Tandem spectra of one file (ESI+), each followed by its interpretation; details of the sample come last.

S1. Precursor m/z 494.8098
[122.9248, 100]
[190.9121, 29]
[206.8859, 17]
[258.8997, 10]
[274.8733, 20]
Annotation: Likely inorganic or metal-containing ion. Retention time: 1.8 min.

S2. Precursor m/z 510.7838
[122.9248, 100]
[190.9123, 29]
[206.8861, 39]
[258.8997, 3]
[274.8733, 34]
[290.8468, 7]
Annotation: Likely inorganic or metal-containing ion. Retention time: 1.9 min.

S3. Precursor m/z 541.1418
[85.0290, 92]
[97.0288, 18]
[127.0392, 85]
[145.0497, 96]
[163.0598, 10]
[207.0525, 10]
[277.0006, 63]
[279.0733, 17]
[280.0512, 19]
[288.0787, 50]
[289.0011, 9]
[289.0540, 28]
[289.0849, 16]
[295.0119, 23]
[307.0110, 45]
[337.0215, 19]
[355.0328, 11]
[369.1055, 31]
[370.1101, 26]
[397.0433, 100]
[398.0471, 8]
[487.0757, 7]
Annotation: Small ions: 127.0392 C6H7O3+, 97.0288 C5H5O2+, 85.0290 C4H5O2+. Formula: undetermined. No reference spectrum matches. Retention time: 2.0 min.

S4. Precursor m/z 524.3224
[85.0291, 2]
[123.1171, 2]
[149.1325, 2]
[152.0571, 4]
[208.1334, 100] "C12H18NO2+"
[222.1490, 3]
[236.1646, 2]
[250.1439, 2]
[344.2586, 38] "C22H34NO2+"
[352.1760, 2]
[362.2690, 21] "C22H36NO3+"
[370.1849, 2]
[404.2811, 3]
[524.3224, 54] "precursor"
Annotation: Ion C28H46NO8+, likely [M+H]+ of C28H45NO8; structure open. Retention time: 2.0 min.

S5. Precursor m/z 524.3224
[82.9080, 3]
[149.1332, 5] "C11H17+"
[184.9807, 3]
[208.1334, 100] "C12H18NO2+"
[294.8538, 3]
[295.2254, 3]
[344.2589, 47] "C22H34NO2+"
[362.2693, 19] "C22H36NO3+"
[404.2818, 5] "C24H38NO4+"
[483.1559, 6]
[524.3226, 68] "precursor"
Annotation: Ion C28H46NO8+, likely [M+H]+ of C28H45NO8; structure open. Retention time: 2.2 min.

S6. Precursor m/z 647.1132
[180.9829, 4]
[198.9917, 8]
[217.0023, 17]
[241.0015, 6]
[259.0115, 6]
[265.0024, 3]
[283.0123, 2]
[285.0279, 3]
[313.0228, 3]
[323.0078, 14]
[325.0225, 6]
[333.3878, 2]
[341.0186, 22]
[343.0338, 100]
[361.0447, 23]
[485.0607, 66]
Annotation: Mass differences fit C6H10O5 to 485.0607, C12H20O10 to 323.0078. Formula: undetermined. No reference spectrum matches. Retention time: 2.6 min.

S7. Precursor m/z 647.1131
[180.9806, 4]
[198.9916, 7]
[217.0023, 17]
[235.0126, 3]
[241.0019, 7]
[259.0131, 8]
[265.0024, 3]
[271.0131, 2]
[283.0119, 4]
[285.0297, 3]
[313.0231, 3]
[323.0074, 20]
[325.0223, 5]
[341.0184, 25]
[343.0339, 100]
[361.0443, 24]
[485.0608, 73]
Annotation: Mass differences fit C6H10O5 to 485.0608, C12H20O10 to 323.0074. Formula: undetermined. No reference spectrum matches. Retention time: 2.6 min.

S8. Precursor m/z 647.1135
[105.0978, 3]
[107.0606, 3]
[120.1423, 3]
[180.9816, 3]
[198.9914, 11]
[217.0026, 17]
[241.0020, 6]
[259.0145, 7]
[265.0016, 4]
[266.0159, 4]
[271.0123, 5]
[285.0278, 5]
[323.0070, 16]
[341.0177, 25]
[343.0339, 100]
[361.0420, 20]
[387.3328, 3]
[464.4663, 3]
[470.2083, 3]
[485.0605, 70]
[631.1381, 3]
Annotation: Mass differences fit C6H10O5 to 485.0605, C12H20O10 to 323.0070. Formula: undetermined. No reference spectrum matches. Retention time: 2.6 min.

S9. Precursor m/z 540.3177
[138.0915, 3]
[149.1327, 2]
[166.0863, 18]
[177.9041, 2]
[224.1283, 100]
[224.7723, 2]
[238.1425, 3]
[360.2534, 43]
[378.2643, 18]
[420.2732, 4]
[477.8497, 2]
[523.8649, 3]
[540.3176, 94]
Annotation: Mass differences fit C6H10O5 to 378.2643, C6H12O6 to 360.2534. Candidate ion formulas, none certain: C28H46NO9+ (score 0.52, explains 76%). Assuming C28H46NO9+: main product ions: 378.2643 C22H36NO4+, 360.2534 C22H34NO3+, 224.1283 C12H18NO3+, 166.0863 C9H12NO2+. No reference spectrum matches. Retention time: 2.9 min.

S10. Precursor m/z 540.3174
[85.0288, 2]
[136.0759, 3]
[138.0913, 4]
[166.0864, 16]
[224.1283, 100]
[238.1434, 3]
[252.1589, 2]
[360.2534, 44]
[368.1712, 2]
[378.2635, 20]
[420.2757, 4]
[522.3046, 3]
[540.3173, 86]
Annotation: Mass differences fit C6H10O5 to 378.2635, C6H12O6 to 360.2534. Candidate ion formulas, none certain: C28H46NO9+ (score 0.88, explains 91%). Assuming C28H46NO9+: fragments: 378.2635 C22H36NO4+, 360.2534 C22H34NO3+, 224.1283 C12H18NO3+, 166.0864 C9H12NO2+. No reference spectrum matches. Retention time: 2.9 min.

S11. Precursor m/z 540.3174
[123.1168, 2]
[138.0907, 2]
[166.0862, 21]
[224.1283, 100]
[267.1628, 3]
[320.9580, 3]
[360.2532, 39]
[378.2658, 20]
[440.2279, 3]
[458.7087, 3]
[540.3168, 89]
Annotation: Mass differences fit C6H10O5 to 378.2658, C6H12O6 to 360.2532. Candidate ion formulas, none certain: C28H46NO9+ (score 0.81, explains 86%). Assuming C28H46NO9+: assigned ions: 378.2658 C22H36NO4+, 360.2532 C22H34NO3+, 224.1283 C12H18NO3+, 166.0862 C9H12NO2+. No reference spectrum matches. Retention time: 2.9 min.

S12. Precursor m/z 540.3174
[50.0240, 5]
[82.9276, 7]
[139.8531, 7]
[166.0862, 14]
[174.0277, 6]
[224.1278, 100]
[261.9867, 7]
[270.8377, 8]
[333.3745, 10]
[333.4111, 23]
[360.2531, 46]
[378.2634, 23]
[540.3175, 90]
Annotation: Mass differences fit C6H10O5 to 378.2634, C6H12O6 to 360.2531. Formula: undetermined. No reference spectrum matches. Retention time: 2.9 min.

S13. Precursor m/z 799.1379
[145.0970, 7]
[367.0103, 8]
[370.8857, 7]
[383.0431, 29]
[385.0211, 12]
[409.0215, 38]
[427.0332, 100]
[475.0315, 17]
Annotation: Mass differences fit C12H20O10 to 475.0315. Small ions: 145.0970 C6H13N2O2+. Formula: undetermined. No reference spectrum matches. Retention time: 3.0 min.

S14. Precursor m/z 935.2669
[127.0395, 2]
[287.0551, 100] "C15H11O6+"
[449.1084, 42] "C21H21O11+"
[611.1615, 25] "C27H31O16+"
[773.2155, 3]
Annotation: Tentatively O=c1c(OC2OC(CO)C(O)C(O)C2OC2OC(CO)C(O)C(O)C2OC2OC(CO)C(O)C(O)C2O)c(-c2ccc(O)cc2)oc2cc(OC3OC(CO)C(O)C(O)C3O)cc(O)c12 or a related isomer (C39H50O26, [M+H]+). Retention time: 3.5 min.

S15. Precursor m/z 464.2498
[100.1125, 5]
[133.0648, 14] "C9H9O+"
[137.0600, 21] "C8H9O2+"
[147.0440, 3]
[165.0914, 24] "C10H13O2+"
[181.0870, 3]
[183.1018, 31] "C10H15O3+"
[193.0860, 3]
[221.1180, 4]
[239.1283, 5] "C13H19O4+"
[257.1384, 100] "C13H21O5+"
[302.0568, 4]
[390.0748, 4]
[464.2485, 9] "precursor"
Annotation: Ion C21H38NO10+, likely [M+NH4]+ of C21H34O10; structure open. Retention time: 3.6 min.

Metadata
Organism: Juniperus horizontalis
Acquired on: Orbitrap Fusion
Run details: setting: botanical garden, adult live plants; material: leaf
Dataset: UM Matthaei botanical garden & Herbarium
